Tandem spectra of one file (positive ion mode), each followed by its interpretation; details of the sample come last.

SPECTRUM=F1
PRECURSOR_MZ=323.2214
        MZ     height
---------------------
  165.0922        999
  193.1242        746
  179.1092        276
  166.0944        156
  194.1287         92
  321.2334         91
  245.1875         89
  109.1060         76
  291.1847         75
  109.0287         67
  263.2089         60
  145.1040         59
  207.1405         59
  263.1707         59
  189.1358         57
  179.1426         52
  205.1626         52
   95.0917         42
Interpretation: Best ion formula, uncertain: C19H31O4+. Confidence 0.74. Eluted at 6.8 min.
Peak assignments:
109.0287: C6H5O2+
165.0922: C10H13O2+
179.1092: C11H15O2+
179.1426: C12H19O+
193.1242: C12H17O2+
207.1405: C13H19O2+

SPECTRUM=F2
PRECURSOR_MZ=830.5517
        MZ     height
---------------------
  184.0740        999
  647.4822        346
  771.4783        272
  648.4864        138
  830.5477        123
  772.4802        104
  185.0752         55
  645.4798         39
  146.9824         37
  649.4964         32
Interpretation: Best ion formula, uncertain: C42H82NNaO11P+. Confidence 0.81. Eluted at 6.8 min.
Peak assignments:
771.4783: C39H73NaO11P+
830.5477: precursor

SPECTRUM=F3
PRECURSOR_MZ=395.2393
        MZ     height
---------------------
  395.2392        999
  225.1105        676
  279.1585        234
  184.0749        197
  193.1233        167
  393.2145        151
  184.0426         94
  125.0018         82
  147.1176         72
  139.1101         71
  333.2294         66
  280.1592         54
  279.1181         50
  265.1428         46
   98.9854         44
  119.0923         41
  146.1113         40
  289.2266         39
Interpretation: Best ion formula, uncertain: C20H36NaO6+. Confidence 0.56. Eluted at 6.8 min.
Candidates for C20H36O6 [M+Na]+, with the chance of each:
CCCCC(=O)OCC(C)(C)COC(=O)C(C)(C)COC(=O)CCCC: 0.21
not listed: 0.79
Peak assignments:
139.1101: C7H16NaO+
147.1176: C11H15+
193.1233: C12H17O2+
265.1428: C13H22NaO4+
279.1585: C14H24NaO4+
333.2294: C17H33O6+
395.2392: precursor

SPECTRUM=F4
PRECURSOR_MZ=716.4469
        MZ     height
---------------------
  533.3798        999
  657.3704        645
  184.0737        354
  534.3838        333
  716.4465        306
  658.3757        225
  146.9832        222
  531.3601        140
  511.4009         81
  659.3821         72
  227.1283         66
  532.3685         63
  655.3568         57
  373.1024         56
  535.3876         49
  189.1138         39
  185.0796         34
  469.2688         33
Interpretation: Tentatively the lipid PC 27:1;O2 (C35H68NO10P, [M+Na]+). Confidence 0.64. Eluted at 6.9 min.
Peak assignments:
657.3704: C32H59NaO10P+
716.4465: precursor

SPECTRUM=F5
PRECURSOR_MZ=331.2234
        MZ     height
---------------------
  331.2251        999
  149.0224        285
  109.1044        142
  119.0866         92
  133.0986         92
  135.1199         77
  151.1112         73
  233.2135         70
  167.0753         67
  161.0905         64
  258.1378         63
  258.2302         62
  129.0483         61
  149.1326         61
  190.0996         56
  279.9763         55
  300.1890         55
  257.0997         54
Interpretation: Composition C19H32NaO3+; not identified further. This ion alone may not settle the call. Eluted at 7.0 min.

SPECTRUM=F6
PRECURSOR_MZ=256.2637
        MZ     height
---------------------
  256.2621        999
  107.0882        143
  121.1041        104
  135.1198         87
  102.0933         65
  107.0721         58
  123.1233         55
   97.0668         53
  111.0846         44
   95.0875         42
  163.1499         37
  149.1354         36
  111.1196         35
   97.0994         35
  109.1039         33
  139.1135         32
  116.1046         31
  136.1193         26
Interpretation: Composition C16H34NO+; not identified further. This scan alone may not settle the call. Eluted at 7.1 min.

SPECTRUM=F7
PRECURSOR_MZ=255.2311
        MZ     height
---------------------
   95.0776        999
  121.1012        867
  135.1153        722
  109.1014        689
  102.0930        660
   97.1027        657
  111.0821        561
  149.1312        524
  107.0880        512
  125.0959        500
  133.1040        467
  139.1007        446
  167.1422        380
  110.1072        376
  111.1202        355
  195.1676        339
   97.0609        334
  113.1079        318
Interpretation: Best ion formula, uncertain: C16H31O2+. Some main peaks are unassigned, so the spectrum may be mixed. Eluted at 7.1 min.

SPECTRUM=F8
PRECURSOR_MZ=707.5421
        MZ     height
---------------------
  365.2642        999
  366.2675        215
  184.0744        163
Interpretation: Best ion formula, uncertain: C40H76NaO8+. Confidence 0.64. Eluted at 7.2 min.
Peak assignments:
365.2642: C20H38NaO4+

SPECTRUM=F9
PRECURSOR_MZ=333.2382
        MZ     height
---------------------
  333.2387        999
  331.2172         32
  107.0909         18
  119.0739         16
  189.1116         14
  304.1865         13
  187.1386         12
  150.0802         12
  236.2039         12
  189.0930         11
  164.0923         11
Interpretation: Best ion formula, uncertain: C19H34NaO3+. This ion alone may not settle the call. Eluted at 7.2 min.

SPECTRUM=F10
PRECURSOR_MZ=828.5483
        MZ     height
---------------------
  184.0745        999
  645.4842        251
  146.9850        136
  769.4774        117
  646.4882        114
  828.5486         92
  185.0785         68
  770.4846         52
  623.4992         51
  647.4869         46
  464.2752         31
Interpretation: Best ion formula, uncertain: C46H80NNaO8P+. Class: Glycerophospholipids. Confidence 0.89. Eluted at 7.4 min.
Peak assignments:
146.9850: C4H4O4P+
769.4774: C43H71NaO8P+
770.4846: C42H70NNaO8P+
828.5486: precursor

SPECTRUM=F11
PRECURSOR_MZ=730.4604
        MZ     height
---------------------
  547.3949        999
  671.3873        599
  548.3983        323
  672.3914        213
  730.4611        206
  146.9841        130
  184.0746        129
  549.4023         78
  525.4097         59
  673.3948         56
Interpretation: Tentatively the lipid PC 28:1;O2 (C36H70NO10P, [M+Na]+). Confidence 0.97. Eluted at 7.5 min.
Peak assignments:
671.3873: C33H61NaO10P+
730.4611: precursor

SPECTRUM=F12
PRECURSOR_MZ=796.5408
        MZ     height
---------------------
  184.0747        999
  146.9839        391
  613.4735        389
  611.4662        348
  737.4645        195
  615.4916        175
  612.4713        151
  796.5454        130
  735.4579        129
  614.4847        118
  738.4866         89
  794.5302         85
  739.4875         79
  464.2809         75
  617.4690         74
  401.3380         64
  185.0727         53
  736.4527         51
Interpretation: Best ion formula, uncertain: C42H80NNaO9P+. Confidence 0.64. Eluted at 8.0 min.
Peak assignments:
739.4875: C39H73NaO9P+
796.5454: precursor

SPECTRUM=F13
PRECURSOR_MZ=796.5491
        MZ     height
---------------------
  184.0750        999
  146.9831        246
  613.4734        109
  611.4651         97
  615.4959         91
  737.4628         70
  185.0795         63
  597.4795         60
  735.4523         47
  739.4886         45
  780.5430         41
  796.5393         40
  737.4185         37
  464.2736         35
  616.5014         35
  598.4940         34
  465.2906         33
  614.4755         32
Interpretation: Best ion formula, uncertain: C42H80NNaO9P+. Confidence 0.64. Eluted at 8.1 min.
Peak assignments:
739.4886: C39H73NaO9P+

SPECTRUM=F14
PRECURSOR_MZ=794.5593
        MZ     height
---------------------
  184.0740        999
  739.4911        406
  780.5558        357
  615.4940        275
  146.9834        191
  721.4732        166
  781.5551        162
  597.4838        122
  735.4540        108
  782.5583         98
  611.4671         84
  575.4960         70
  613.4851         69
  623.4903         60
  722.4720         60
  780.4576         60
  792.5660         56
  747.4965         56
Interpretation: Best ion formula, uncertain: C45H81NO8P+. Eluted at 8.2 min.
Peak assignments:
146.9834: C4H4O4P+
184.0740: C5H15NO4P+
722.4720: C40H69NO8P+
780.5558: C44H79NO8P+

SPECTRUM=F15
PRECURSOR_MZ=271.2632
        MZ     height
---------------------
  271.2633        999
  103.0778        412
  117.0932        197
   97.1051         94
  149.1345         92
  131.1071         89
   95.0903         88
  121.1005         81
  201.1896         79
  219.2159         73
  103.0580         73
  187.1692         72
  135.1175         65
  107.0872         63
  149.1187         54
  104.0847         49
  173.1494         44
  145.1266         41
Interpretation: Composition C17H35O2+; not identified further. Eluted at 8.3 min.

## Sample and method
Source given for the study: animalia
Instrument: maXis
Preparation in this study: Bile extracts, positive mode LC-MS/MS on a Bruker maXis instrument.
Method: positive mode LC-MS/MS, maXis
Material: bile
Data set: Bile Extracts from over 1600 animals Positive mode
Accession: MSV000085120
